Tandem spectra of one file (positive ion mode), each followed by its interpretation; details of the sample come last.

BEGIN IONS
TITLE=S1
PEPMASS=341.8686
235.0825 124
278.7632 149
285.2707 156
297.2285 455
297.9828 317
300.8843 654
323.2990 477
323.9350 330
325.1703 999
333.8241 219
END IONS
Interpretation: Reads as inorganic or metal-containing ion. A better scan would help confirm this. (p = 0.76). RT = 48 s

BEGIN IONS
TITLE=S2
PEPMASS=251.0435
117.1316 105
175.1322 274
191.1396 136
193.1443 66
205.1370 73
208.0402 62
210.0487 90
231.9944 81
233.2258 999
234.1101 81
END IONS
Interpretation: Reads as inorganic or metal-containing ion. A better scan would help confirm this. (p = 0.78). RT = 123 s

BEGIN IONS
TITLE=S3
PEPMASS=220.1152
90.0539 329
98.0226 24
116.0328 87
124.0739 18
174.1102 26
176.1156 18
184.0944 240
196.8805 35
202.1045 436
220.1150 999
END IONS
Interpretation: Mass differences fit H2O to 202.1045, 2 H2O to 184.0944. RT = 162 s

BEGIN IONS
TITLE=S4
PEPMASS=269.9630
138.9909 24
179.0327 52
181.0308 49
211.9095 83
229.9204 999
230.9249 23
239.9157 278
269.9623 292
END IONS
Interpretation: Reads as inorganic or metal-containing ion. (p = 0.80). RT = 138 s

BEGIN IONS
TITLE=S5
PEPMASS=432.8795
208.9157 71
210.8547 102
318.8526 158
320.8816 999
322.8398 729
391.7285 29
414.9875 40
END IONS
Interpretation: Reads as inorganic or metal-containing ion. (p = 0.65). RT = 128 s

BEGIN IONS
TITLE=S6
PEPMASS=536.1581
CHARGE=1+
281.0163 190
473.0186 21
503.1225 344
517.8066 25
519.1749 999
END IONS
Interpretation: Reads as siloxane background ion. A better scan would help confirm this. (p = 0.93). RT = 92 s

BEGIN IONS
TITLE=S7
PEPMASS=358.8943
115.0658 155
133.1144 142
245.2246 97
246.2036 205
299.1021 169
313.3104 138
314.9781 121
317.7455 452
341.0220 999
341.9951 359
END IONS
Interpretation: Reads as inorganic or metal-containing ion. A better scan would help confirm this. (p = 0.78). RT = 101 s

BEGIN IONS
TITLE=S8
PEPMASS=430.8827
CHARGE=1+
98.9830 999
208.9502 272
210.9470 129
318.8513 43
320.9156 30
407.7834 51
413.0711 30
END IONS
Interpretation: Reads as inorganic or metal-containing ion. (p = 0.80). RT = 126 s

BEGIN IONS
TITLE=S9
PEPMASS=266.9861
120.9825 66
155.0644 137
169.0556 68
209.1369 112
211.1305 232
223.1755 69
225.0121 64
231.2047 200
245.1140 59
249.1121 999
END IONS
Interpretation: Reads as inorganic or metal-containing ion. A better scan would help confirm this. (p = 0.78). RT = 70 s

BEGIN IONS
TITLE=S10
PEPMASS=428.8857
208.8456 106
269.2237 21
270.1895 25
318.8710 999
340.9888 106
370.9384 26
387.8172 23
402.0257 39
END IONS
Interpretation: Reads as inorganic or metal-containing ion. (p = 0.65). RT = 77 s

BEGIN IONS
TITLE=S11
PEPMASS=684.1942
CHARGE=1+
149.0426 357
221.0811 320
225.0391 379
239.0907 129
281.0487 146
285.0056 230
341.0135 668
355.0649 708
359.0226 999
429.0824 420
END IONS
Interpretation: Reads as siloxane background ion. (p = 0.95). RT = 101 s

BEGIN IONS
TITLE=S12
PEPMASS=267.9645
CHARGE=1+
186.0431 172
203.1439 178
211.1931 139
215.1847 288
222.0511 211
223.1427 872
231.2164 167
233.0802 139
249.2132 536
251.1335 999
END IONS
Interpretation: Reads as inorganic or metal-containing ion. A better scan would help confirm this. (p = 0.78). RT = 131 s

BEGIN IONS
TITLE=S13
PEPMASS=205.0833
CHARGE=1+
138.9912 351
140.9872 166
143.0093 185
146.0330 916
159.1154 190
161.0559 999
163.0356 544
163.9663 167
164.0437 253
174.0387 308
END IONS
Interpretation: Mass differences fit C3H6 to 163.0356. RT = 103 s

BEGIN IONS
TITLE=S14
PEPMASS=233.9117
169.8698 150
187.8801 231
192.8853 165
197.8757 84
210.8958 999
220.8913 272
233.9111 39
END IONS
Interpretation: Reads as inorganic or metal-containing ion. (p = 0.80). RT = 105 s

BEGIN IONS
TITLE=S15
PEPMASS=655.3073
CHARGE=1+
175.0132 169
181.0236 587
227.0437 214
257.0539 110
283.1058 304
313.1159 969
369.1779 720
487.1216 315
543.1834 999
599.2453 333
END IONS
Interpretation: Candidate ion formulas, none certain: C31H47N2O13+ (score 0.14, explains 96%). Mass differences fit C4H8 to 599.2453. RT = 171 s

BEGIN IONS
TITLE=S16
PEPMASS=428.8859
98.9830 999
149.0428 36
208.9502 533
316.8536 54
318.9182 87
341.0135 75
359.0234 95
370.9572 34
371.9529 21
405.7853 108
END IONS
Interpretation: Reads as inorganic or metal-containing ion. (p = 0.80). RT = 137 s

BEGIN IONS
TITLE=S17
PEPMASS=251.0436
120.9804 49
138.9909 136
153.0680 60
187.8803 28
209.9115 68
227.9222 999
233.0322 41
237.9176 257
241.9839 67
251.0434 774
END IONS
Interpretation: Reads as inorganic or metal-containing ion. (p = 0.80). RT = 59 s

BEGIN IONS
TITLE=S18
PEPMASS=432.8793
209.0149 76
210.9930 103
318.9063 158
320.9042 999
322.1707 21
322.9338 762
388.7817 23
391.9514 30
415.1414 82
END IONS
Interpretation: Reads as inorganic or metal-containing ion. A better scan would help confirm this. (p = 0.78). RT = 66 s

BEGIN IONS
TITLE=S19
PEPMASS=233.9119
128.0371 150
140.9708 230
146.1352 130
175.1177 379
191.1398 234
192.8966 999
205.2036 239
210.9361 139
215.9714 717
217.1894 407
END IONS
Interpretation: Reads as inorganic or metal-containing ion. A better scan would help confirm this. (p = 0.78). RT = 44 s

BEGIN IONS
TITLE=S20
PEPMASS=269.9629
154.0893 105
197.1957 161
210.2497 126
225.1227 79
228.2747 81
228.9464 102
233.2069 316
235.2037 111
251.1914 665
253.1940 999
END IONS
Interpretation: Reads as inorganic or metal-containing ion. A better scan would help confirm this. (p = 0.78). RT = 78 s

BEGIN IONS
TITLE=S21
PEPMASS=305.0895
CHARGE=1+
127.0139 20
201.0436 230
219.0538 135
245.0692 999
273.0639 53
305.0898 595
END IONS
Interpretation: Candidate ion formulas, none certain: C16H14N2NaO3+ (score 0.10, explains 88%). Mass differences fit C2H4O2 to 245.0692. RT = 261 s

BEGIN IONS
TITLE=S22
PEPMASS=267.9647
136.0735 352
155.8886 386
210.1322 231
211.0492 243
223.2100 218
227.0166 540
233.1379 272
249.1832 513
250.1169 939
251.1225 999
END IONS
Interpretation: Reads as inorganic or metal-containing ion. A better scan would help confirm this. (p = 0.78). RT = 237 s

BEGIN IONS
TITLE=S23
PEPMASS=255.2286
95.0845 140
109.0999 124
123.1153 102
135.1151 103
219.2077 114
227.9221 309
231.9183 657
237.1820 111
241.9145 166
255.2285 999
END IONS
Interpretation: Mass differences fit 2 H2O to 219.2077. RT = 110 s

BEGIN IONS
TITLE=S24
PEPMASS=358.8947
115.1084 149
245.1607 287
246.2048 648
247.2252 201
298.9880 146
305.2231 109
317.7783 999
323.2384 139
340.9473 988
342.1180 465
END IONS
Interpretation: Reads as inorganic or metal-containing ion. A better scan would help confirm this. (p = 0.78). RT = 40 s

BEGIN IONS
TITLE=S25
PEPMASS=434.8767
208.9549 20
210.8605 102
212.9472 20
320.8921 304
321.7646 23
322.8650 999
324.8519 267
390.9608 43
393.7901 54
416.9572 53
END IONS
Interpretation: Reads as inorganic or metal-containing ion. (p = 0.65). RT = 93 s

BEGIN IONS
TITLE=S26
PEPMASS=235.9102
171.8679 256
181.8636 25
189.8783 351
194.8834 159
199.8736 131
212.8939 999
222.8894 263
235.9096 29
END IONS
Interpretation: Reads as inorganic or metal-containing ion. (p = 0.80). RT = 49 s

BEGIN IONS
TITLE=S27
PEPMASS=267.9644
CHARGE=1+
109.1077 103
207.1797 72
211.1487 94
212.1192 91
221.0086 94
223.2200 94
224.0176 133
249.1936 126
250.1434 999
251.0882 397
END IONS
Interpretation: Reads as inorganic or metal-containing ion. A better scan would help confirm this. (p = 0.78). RT = 69 s

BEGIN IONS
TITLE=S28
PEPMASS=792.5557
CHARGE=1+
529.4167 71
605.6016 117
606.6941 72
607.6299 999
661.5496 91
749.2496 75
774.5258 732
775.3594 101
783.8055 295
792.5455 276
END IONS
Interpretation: Ion formula probably C45H79NO8P+. Some main peaks are unassigned, so the spectrum may be mixed. RT = 177 s

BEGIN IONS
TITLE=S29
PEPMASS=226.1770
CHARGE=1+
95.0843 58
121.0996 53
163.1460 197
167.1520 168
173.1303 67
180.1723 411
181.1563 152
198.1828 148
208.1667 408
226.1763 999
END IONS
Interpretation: Mass differences fit H2O to 208.1667, CO to 198.1828, CH3NO to 181.1563, CH2O2 to 180.1723. RT = 238 s

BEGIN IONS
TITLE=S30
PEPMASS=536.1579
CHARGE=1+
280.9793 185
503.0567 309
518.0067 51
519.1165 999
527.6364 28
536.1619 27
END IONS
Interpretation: Reads as siloxane background ion. A better scan would help confirm this. (p = 0.93). RT = 246 s

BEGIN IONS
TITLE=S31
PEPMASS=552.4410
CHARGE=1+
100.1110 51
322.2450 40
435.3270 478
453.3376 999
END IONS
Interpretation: Candidate ion formulas, none certain: C36H58NO3+ (score 0.79, explains 72%). Top candidate: [M+H]+ of C36H57NO3. If C36H58NO3+: fragment formulas: 453.3376 C30H45O3+, 435.3270 C30H43O2+. RT = 222 s

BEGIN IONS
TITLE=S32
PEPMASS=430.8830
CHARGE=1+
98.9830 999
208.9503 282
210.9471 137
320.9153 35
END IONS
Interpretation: Reads as inorganic or metal-containing ion. (p = 0.80). RT = 202 s

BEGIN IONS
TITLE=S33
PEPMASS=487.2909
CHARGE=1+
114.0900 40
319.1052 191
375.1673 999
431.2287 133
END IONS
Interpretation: Candidate ion formulas, none certain: C26H39N4O5+ (score 0.11, explains 100%). Mass differences fit C4H8 to 431.2287. RT = 164 s

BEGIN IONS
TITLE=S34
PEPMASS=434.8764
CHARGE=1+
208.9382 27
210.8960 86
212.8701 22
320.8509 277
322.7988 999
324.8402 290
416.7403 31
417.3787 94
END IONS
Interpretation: Reads as inorganic or metal-containing ion. (p = 0.65). RT = 216 s

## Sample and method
Organism: Homo sapiens
Acquired on: LTQ Orbitrap Velos
Time: 7 h
Extract: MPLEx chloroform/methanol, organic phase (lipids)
Material: cultured lung cells, lipid extract
Strain: Calu-3
Method: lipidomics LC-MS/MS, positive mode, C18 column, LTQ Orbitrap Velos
Treatment: pandemic H1N1 influenza virus (Cal04)
Title: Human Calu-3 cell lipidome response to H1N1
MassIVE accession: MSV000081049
